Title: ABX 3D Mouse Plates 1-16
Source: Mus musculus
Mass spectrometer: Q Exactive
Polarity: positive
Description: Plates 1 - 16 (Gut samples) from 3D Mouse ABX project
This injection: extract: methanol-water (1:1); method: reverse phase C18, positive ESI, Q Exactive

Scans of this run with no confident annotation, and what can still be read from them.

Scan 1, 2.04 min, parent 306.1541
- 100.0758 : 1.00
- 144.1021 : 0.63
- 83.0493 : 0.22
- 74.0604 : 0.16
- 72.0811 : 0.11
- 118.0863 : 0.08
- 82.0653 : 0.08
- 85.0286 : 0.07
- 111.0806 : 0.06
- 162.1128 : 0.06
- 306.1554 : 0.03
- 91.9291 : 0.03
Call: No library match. Candidate ion formulas, none certain: C13H24NO7+ (score 0.85, explains 93%). Losses from the precursor: C6H10O5 to 144.1021.

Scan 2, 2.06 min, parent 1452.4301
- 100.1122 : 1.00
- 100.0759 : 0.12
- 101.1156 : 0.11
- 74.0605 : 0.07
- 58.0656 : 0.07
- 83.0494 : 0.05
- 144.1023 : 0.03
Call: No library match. No formula scored well.

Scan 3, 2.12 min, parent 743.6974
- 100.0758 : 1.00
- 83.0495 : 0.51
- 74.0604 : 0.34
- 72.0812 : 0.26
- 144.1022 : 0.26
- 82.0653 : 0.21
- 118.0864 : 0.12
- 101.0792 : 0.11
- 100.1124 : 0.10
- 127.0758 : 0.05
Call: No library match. Candidate ion formulas, none certain: C43H91N4O5+ (score 0.13, explains 89%).

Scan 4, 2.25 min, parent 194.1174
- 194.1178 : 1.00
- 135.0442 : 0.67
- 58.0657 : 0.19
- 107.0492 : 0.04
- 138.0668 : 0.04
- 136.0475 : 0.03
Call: Fragment formulas: 135.0442 C8H7O2+, 107.0492 C7H7O+, 58.0657 C3H8N+. [M]+ of C11H16NO2; best candidate, uncertain: (4-carboxyphenyl)methyl-trimethylazanium, C[N+](C)(C)Cc1ccc(C(=O)O)cc1.
Possible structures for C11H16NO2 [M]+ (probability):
- 58% (4-carboxyphenyl)methyl-trimethylazanium, C[N+](C)(C)Cc1ccc(C(=O)O)cc1
- 6% (3-carboxyphenyl)methyl-trimethylazanium, C[N+](C)(C)Cc1cccc(C(=O)O)c1
- 36% not listed

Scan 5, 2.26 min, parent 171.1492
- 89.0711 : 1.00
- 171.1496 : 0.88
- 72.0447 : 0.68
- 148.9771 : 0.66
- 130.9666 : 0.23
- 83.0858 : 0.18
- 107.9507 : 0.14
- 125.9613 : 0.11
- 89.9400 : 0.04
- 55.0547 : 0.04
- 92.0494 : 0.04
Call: Tentatively 3-Cyclohexyl-1,1-dimethylurea, CN(C)C(=O)NC1CCCCC1 or a related isomer (C9H18N2O, [M+H]+).
Possible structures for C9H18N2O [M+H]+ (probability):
- 35% 3-Cyclohexyl-1,1-dimethylurea, CN(C)C(=O)NC1CCCCC1
- 65% not listed

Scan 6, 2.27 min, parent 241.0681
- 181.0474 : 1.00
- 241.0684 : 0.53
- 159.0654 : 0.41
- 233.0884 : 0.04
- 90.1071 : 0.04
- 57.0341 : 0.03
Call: Peaks explained: 181.0474 C7H10NaO4+, 159.0654 C7H11O4+. [M+Na]+ of C9H14O6, probably triacetin, CC(=O)OCC(COC(C)=O)OC(C)=O. Likely class: Glycerolipids.
Possible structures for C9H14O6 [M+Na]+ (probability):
- 78% triacetin, CC(=O)OCC(COC(C)=O)OC(C)=O
- 22% not listed

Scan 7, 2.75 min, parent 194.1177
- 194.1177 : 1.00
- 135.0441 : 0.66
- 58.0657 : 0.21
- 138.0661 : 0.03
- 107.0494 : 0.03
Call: Assigned ions: 135.0441 C8H7O2+, 107.0494 C7H7O+, 58.0657 C3H8N+. [M]+ of C11H16NO2; best candidate, uncertain: (4-carboxyphenyl)methyl-trimethylazanium, C[N+](C)(C)Cc1ccc(C(=O)O)cc1.
Possible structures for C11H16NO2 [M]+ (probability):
- 58% (4-carboxyphenyl)methyl-trimethylazanium, C[N+](C)(C)Cc1ccc(C(=O)O)cc1
- 6% (3-carboxyphenyl)methyl-trimethylazanium, C[N+](C)(C)Cc1cccc(C(=O)O)c1
- 36% not listed

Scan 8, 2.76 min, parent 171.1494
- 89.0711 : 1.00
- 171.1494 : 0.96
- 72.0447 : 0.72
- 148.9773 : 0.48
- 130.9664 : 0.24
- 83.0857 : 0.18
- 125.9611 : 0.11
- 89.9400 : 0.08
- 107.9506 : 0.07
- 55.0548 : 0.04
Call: Tentatively 3-Cyclohexyl-1,1-dimethylurea, CN(C)C(=O)NC1CCCCC1 or a related isomer (C9H18N2O, [M+H]+).
Possible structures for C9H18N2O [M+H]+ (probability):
- 35% 3-Cyclohexyl-1,1-dimethylurea, CN(C)C(=O)NC1CCCCC1
- 65% not listed
